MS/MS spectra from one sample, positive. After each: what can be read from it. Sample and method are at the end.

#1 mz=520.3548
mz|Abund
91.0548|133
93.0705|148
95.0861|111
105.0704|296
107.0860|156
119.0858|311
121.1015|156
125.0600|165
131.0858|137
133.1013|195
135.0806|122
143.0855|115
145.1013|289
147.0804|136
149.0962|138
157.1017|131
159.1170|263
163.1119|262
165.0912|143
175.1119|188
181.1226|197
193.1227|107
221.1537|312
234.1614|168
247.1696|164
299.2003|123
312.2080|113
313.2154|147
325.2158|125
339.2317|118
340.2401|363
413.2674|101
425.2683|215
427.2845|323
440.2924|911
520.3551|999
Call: Fragments with one fitting formula: 163.1119 C11H15O+, 159.1170 C12H15+, 157.1017 C12H13+, 149.0962 C10H13O+, 147.0804 C10H11O+, 145.1013 C11H13+, 143.0855 C11H11+, 135.0806 C9H11O+, 133.1013 C10H13+, 131.0858 C10H11+, 125.0600 C7H9O2+, 121.1015 C9H13+, 119.0858 C9H11+, 107.0860 C8H11+, 105.0704 C8H9+, 95.0861 C7H11+, 93.0705 C7H9+, 91.0548 C7H7+. CE 27.5.

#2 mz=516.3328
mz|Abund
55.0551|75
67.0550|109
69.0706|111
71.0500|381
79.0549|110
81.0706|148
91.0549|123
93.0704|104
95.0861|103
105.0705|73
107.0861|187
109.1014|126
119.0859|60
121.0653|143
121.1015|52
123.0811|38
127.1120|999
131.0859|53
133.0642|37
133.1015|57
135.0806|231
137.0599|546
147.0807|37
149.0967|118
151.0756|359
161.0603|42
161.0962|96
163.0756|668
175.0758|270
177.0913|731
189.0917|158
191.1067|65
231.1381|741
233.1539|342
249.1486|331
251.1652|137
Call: Ion C30H46NO6+, likely [M+NH4]+ of C30H42O6; structure open. Estimated probability 0.88. CE 27.5.
Annotated peaks: m/z 55.0551 C4H7+ | m/z 67.0550 C5H7+ | m/z 69.0706 C5H9+ | m/z 71.0500 C4H7O+ | m/z 79.0549 C6H7+ | m/z 81.0706 C6H9+ | m/z 91.0549 C7H7+ | m/z 93.0704 C7H9+ | m/z 95.0861 C7H11+ | m/z 105.0705 C8H9+ | m/z 107.0861 C8H11+ | m/z 109.1014 C8H13+ | m/z 119.0859 C9H11+ | m/z 121.0653 C8H9O+ | m/z 121.1015 C9H13+ | m/z 127.1120 C8H15O+ | m/z 131.0859 C10H11+ | m/z 133.1015 C10H13+ | m/z 135.0806 C9H11O+ | m/z 137.0599 C8H9O2+ | m/z 149.0967 C10H13O+ | m/z 151.0756 C9H11O2+ | m/z 161.0603 C10H9O2+ | m/z 161.0962 C11H13O+ | m/z 163.0756 C10H11O2+ | m/z 175.0758 C11H11O2+ | m/z 177.0913 C11H13O2+ | m/z 189.0917 C12H13O2+ | m/z 191.1067 C12H15O2+ | m/z 231.1381 C15H19O2+ | m/z 233.1539 C15H21O2+ | m/z 249.1486 C15H21O3+ | m/z 251.1652 C15H23O3+

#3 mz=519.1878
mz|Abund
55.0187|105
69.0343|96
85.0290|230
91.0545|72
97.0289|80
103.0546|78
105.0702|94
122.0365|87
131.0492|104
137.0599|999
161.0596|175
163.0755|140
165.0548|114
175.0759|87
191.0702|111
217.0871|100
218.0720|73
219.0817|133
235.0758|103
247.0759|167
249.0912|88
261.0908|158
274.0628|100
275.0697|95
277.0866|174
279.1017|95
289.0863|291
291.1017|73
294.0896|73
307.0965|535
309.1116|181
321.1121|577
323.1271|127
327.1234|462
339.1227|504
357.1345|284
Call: [M+H]+ of C26H30O11; a weak lead is COc1cc(C2Oc3c(OC)cc(C=CC=O)cc3C2COC2OC(CO)C(O)C(O)C2O)ccc1O or something close to it. Likely class: 2-arylbenzofuran flavonoids. Estimated probability 0.51. CE 27.5.
Structure candidates for C26H30O11 [M+H]+, most likely first: COc1cc(C2Oc3c(OC)cc(C=CC=O)cc3C2COC2OC(CO)C(O)C(O)C2O)ccc1O: 0.20 | something else: 0.80
Annotated peaks: m/z 55.0187 C3H3O+ | m/z 69.0343 C4H5O+ | m/z 85.0290 C4H5O2+ | m/z 91.0545 C7H7+ | m/z 97.0289 C5H5O2+ | m/z 103.0546 C8H7+ | m/z 105.0702 C8H9+ | m/z 131.0492 C9H7O+ | m/z 137.0599 C8H9O2+ | m/z 161.0596 C10H9O2+ | m/z 163.0755 C10H11O2+ | m/z 165.0548 C9H9O3+ | m/z 175.0759 C11H11O2+ | m/z 191.0702 C11H11O3+ | m/z 217.0871 C13H13O3+ | m/z 219.0817 C16H11O+ | m/z 235.0758 C16H11O2+ | m/z 247.0759 C17H11O2+ | m/z 249.0912 C17H13O2+ | m/z 274.0628 C18H10O3+• | m/z 277.0866 C18H13O3+ | m/z 279.1017 C18H15O3+ | m/z 291.1017 C19H15O3+ | m/z 307.0965 C19H15O4+ | m/z 327.1234 C19H19O5+ | m/z 339.1227 C20H19O5+ | m/z 357.1345 C20H21O6+

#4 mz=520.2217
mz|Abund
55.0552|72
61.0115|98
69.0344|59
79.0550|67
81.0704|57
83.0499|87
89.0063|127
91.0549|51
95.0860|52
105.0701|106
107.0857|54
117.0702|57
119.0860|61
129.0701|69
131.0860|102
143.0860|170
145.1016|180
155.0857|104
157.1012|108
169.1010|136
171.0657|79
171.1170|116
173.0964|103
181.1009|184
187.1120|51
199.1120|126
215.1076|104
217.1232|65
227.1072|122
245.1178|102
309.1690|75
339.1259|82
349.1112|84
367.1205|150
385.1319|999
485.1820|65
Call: Fragments with one fitting formula: 171.1170 C13H15+, 171.0657 C8H11O4+, 157.1012 C12H13+, 155.0857 C12H11+, 145.1016 C11H13+, 143.0860 C11H11+, 131.0860 C10H11+, 129.0701 C10H9+, 119.0860 C9H11+, 117.0702 C9H9+, 107.0857 C8H11+, 105.0701 C8H9+, 95.0860 C7H11+, 91.0549 C7H7+, 83.0499 C5H7O+, 81.0704 C6H9+. CE 27.5.

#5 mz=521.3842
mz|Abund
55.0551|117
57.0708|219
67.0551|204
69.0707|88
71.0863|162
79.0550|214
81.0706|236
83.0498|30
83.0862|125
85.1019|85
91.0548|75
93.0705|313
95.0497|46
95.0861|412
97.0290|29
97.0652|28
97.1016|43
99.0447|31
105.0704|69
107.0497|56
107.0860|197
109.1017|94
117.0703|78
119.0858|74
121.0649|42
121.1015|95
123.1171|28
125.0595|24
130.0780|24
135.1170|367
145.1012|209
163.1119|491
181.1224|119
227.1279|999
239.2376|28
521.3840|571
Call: Tentative composition C31H53O6+. Estimated probability 0.81. CE 27.5.
Annotated peaks: m/z 55.0551 C4H7+ | m/z 57.0708 C4H9+ | m/z 67.0551 C5H7+ | m/z 69.0707 C5H9+ | m/z 71.0863 C5H11+ | m/z 79.0550 C6H7+ | m/z 81.0706 C6H9+ | m/z 83.0862 C6H11+ | m/z 85.1019 C6H13+ | m/z 91.0548 C7H7+ | m/z 93.0705 C7H9+ | m/z 95.0497 C6H7O+ | m/z 95.0861 C7H11+ | m/z 97.1016 C7H13+ | m/z 105.0704 C8H9+ | m/z 107.0497 C7H7O+ | m/z 107.0860 C8H11+ | m/z 109.1017 C8H13+ | m/z 117.0703 C9H9+ | m/z 119.0858 C9H11+ | m/z 121.0649 C8H9O+ | m/z 121.1015 C9H13+ | m/z 135.1170 C10H15+ | m/z 145.1012 C11H13+ | m/z 163.1119 C11H15O+ | m/z 181.1224 C11H17O2+ | m/z 227.1279 C12H19O4+ | m/z 521.3840 precursor

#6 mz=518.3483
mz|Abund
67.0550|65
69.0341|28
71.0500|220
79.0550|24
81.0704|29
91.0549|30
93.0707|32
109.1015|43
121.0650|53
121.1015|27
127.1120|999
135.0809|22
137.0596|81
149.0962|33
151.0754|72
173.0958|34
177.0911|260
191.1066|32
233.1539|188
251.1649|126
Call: Tentative composition C30H48NO6+. Estimated probability 0.72. CE 27.5.
Annotated peaks: m/z 67.0550 C5H7+ | m/z 71.0500 C4H7O+ | m/z 109.1015 C8H13+ | m/z 121.0650 C8H9O+ | m/z 127.1120 C8H15O+ | m/z 137.0596 C8H9O2+ | m/z 151.0754 C9H11O2+ | m/z 177.0911 C11H13O2+ | m/z 233.1539 C15H21O2+ | m/z 251.1649 C15H23O3+

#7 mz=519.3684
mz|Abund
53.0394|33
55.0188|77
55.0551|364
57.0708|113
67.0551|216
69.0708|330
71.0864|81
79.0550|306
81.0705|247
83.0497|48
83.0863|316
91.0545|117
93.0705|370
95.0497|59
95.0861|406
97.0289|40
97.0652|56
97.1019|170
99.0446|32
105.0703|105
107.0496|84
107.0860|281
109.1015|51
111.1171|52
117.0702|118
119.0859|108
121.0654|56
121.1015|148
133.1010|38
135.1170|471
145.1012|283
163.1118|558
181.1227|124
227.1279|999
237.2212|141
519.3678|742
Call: Tentative composition C31H51O6+. Estimated probability 0.77. CE 27.5.
Annotated peaks: m/z 55.0188 C3H3O+ | m/z 55.0551 C4H7+ | m/z 57.0708 C4H9+ | m/z 67.0551 C5H7+ | m/z 69.0708 C5H9+ | m/z 71.0864 C5H11+ | m/z 79.0550 C6H7+ | m/z 81.0705 C6H9+ | m/z 83.0497 C5H7O+ | m/z 83.0863 C6H11+ | m/z 91.0545 C7H7+ | m/z 93.0705 C7H9+ | m/z 95.0497 C6H7O+ | m/z 95.0861 C7H11+ | m/z 97.0289 C5H5O2+ | m/z 97.0652 C6H9O+ | m/z 97.1019 C7H13+ | m/z 105.0703 C8H9+ | m/z 107.0496 C7H7O+ | m/z 107.0860 C8H11+ | m/z 109.1015 C8H13+ | m/z 111.1171 C8H15+ | m/z 117.0702 C9H9+ | m/z 119.0859 C9H11+ | m/z 121.0654 C8H9O+ | m/z 121.1015 C9H13+ | m/z 135.1170 C10H15+ | m/z 145.1012 C11H13+ | m/z 163.1118 C11H15O+ | m/z 181.1227 C11H17O2+ | m/z 227.1279 C12H19O4+ | m/z 237.2212 C16H29O+ | m/z 519.3678 precursor

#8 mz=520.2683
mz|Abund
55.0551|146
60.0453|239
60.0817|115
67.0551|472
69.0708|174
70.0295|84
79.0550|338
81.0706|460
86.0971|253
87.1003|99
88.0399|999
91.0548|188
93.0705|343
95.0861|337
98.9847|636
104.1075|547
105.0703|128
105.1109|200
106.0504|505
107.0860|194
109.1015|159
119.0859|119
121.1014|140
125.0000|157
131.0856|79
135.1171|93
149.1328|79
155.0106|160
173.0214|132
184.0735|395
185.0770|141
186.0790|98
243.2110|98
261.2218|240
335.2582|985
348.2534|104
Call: Likely the lipid LPS 18:3 (C24H42NO9P, [M+H]+). Estimated probability 0.75. CE 27.5.
Annotated peaks: m/z 55.0551 C4H7+ | m/z 60.0453 C2H6NO+ | m/z 60.0817 C3H10N+ | m/z 67.0551 C5H7+ | m/z 69.0708 C5H9+ | m/z 70.0295 C3H4NO+ | m/z 79.0550 C6H7+ | m/z 81.0706 C6H9+ | m/z 86.0971 C5H12N+ | m/z 88.0399 C3H6NO2+ | m/z 91.0548 C7H7+ | m/z 93.0705 C7H9+ | m/z 95.0861 C7H11+ | m/z 98.9847 H4O4P+ | m/z 104.1075 C5H14NO+ | m/z 105.0703 C8H9+ | m/z 106.0504 C3H8NO3+ | m/z 107.0860 C8H11+ | m/z 109.1015 C8H13+ | m/z 119.0859 C9H11+ | m/z 121.1014 C9H13+ | m/z 125.0000 C2H6O4P+ | m/z 131.0856 C10H11+ | m/z 135.1171 C10H15+ | m/z 149.1328 C11H17+ | m/z 155.0106 C3H8O5P+ | m/z 173.0214 C3H10O6P+ | m/z 184.0735 C5H15NO4P+ | m/z 243.2110 C18H27+ | m/z 261.2218 C18H29O+ | m/z 335.2582 C21H35O3+ | m/z 348.2534 C21H34NO3+

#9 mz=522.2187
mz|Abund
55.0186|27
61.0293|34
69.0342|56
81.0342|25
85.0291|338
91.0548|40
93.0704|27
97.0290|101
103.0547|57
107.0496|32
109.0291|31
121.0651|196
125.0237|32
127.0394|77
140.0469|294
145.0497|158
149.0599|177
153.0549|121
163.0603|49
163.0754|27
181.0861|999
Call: [M+NH4]+ of C22H32O13; a weak lead is C=CCc1cc(OC)c(OC2OC(CO)C(O)C(O)C2O)c(OC2OC(CO)C(O)C(O)C2O)c1 or something close to it. Estimated probability 0.51. CE 27.5.
Annotated peaks: m/z 69.0342 C4H5O+ | m/z 85.0291 C4H5O2+ | m/z 91.0548 C7H7+ | m/z 97.0290 C5H5O2+ | m/z 103.0547 C8H7+ | m/z 121.0651 C8H9O+ | m/z 127.0394 C6H7O3+ | m/z 140.0469 C7H8O3+• | m/z 145.0497 C6H9O4+ | m/z 149.0599 C9H9O2+ | m/z 153.0549 C8H9O3+ | m/z 163.0603 C6H11O5+ | m/z 181.0861 C10H13O3+

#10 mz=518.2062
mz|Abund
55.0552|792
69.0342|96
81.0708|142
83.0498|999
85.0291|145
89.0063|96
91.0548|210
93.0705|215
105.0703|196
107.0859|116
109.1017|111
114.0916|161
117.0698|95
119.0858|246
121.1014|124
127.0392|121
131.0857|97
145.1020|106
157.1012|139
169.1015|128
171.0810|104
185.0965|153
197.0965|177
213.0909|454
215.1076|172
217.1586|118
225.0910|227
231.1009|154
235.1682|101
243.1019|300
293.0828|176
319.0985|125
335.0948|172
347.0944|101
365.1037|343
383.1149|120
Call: Fragments with one fitting formula: 169.1015 C13H13+, 157.1012 C12H13+, 145.1020 C11H13+, 131.0857 C10H11+, 127.0392 C6H7O3+, 121.1014 C9H13+, 119.0858 C9H11+, 117.0698 C9H9+, 114.0916 C6H12NO+, 109.1017 C8H13+, 107.0859 C8H11+, 105.0703 C8H9+, 93.0705 C7H9+, 91.0548 C7H7+, 85.0291 C4H5O2+, 83.0498 C5H7O+, 69.0342 C4H5O+. Possible markers: 91.0548 (benzyl or tropylium). CE 27.5.

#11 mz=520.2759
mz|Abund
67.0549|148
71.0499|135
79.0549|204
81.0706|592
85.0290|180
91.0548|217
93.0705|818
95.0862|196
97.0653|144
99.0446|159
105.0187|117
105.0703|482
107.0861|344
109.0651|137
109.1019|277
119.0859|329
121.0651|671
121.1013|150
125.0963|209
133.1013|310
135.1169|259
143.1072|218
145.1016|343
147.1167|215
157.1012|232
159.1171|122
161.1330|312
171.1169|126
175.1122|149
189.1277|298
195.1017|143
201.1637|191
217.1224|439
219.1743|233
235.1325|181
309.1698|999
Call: Tentative composition C24H42NO11+. This spectrum alone may not be enough to confirm it. Estimated probability 0.75. CE 27.5.
Annotated peaks: m/z 67.0549 C5H7+ | m/z 71.0499 C4H7O+ | m/z 79.0549 C6H7+ | m/z 81.0706 C6H9+ | m/z 85.0290 C4H5O2+ | m/z 91.0548 C7H7+ | m/z 93.0705 C7H9+ | m/z 95.0862 C7H11+ | m/z 97.0653 C6H9O+ | m/z 99.0446 C5H7O2+ | m/z 105.0187 C3H5O4+ | m/z 105.0703 C8H9+ | m/z 107.0861 C8H11+ | m/z 109.0651 C7H9O+ | m/z 109.1019 C8H13+ | m/z 119.0859 C9H11+ | m/z 121.0651 C8H9O+ | m/z 121.1013 C9H13+ | m/z 125.0963 C8H13O+ | m/z 133.1013 C10H13+ | m/z 135.1169 C10H15+ | m/z 143.1072 C8H15O2+ | m/z 145.1016 C11H13+ | m/z 147.1167 C11H15+ | m/z 157.1012 C12H13+ | m/z 159.1171 C12H15+ | m/z 161.1330 C12H17+ | m/z 171.1169 C13H15+ | m/z 175.1122 C12H15O+ | m/z 189.1277 C13H17O+ | m/z 195.1017 C11H15O3+ | m/z 201.1637 C15H21+ | m/z 217.1224 C14H17O2+ | m/z 219.1743 C15H23O+ | m/z 309.1698 C17H25O5+

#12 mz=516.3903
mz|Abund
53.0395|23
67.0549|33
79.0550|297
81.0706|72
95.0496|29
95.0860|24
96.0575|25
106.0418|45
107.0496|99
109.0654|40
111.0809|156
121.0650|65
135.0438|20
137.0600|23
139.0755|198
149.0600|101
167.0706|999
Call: Tentative composition C28H54NO7+. This spectrum alone may not be enough to confirm it. Estimated probability 0.61. CE 27.5.
Annotated peaks: m/z 79.0550 C6H7+ | m/z 81.0706 C6H9+ | m/z 107.0496 C7H7O+ | m/z 109.0654 C7H9O+ | m/z 111.0809 C7H11O+ | m/z 121.0650 C8H9O+ | m/z 139.0755 C8H11O2+ | m/z 149.0600 C9H9O2+ | m/z 167.0706 C9H11O3+

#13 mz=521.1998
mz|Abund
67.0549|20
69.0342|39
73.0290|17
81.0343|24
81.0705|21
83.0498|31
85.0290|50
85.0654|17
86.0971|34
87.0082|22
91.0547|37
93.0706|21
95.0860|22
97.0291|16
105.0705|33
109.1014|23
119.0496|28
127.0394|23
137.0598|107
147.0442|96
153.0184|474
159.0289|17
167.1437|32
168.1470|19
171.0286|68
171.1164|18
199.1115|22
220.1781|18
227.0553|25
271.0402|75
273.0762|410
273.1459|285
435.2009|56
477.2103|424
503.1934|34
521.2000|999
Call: Tentative composition C24H34NaO11+. Estimated probability 0.80. CE 27.5.
Annotated peaks: m/z 67.0549 C5H7+ | m/z 69.0342 C4H5O+ | m/z 81.0343 C5H5O+ | m/z 81.0705 C6H9+ | m/z 83.0498 C5H7O+ | m/z 85.0290 C4H5O2+ | m/z 87.0082 C3H3O3+ | m/z 91.0547 C7H7+ | m/z 93.0706 C7H9+ | m/z 95.0860 C7H11+ | m/z 105.0705 C8H9+ | m/z 109.1014 C8H13+ | m/z 119.0496 C8H7O+ | m/z 127.0394 C6H7O3+ | m/z 137.0598 C8H9O2+ | m/z 147.0442 C9H7O2+ | m/z 153.0184 C7H5O4+ | m/z 167.1437 C11H19O+ | m/z 171.0286 C7H7O5+ | m/z 199.1115 C14H15O+ | m/z 227.0553 C10H11O6+ | m/z 273.0762 C15H13O5+ | m/z 435.2009 C21H32NaO8+ | m/z 477.2103 C23H34NaO9+ | m/z 521.2000 precursor

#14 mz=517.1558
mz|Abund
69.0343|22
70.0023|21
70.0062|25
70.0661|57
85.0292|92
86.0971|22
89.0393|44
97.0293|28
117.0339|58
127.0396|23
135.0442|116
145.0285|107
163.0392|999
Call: [M+H]+ of C22H28O14; a weak lead is O=C(C=Cc1ccc(OC2OC(CO)C(O)C(O)C2O)c(O)c1)OC1CC(O)(C(=O)O)CC(O)C1O or something close to it. Estimated probability 0.52. CE 27.5.
Structure candidates for C22H28O14 [M+H]+, most likely first: O=C(C=Cc1ccc(OC2OC(CO)C(O)C(O)C2O)c(O)c1)OC1CC(O)(C(=O)O)CC(O)C1O: 0.12 | 4-O-(4-O-glucopyranosylcaffeoyl)quinic acid, O=C(C=Cc1ccc(OC2OC(CO)C(O)C(O)C2O)c(O)c1)OC1C(O)CC(O)(C(=O)O)CC1O: 0.06 | something else: 0.82
Annotated peaks: m/z 85.0292 C4H5O2+ | m/z 89.0393 C7H5+ | m/z 117.0339 C8H5O+ | m/z 135.0442 C8H7O2+ | m/z 145.0285 C9H5O2+ | m/z 163.0392 C9H7O3+

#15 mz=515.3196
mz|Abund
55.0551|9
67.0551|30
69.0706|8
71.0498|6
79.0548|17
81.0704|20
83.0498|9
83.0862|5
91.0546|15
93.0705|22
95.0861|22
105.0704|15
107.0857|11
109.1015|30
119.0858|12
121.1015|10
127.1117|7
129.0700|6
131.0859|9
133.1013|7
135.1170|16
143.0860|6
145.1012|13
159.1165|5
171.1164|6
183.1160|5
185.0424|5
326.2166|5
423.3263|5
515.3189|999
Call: Fragments with one fitting formula: 145.1012 C11H13+, 143.0860 C11H11+, 135.1170 C10H15+, 133.1013 C10H13+, 131.0859 C10H11+, 129.0700 C10H9+, 127.1117 C8H15O+, 121.1015 C9H13+, 119.0858 C9H11+, 109.1015 C8H13+, 107.0857 C8H11+, 105.0704 C8H9+, 95.0861 C7H11+, 93.0705 C7H9+, 91.0546 C7H7+, 83.0862 C6H11+, 83.0498 C5H7O+, 81.0704 C6H9+, 79.0548 C6H7+, 71.0498 C4H7O+. Possible markers: 91.0546 (benzyl or tropylium). CE 27.5.

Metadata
Source given for the study: Helianthus annuus
Mass spectrometer: Q Exactive
Dataset: Reference metabolome of Helianthus annuus, several tissues, redundant spectra removed
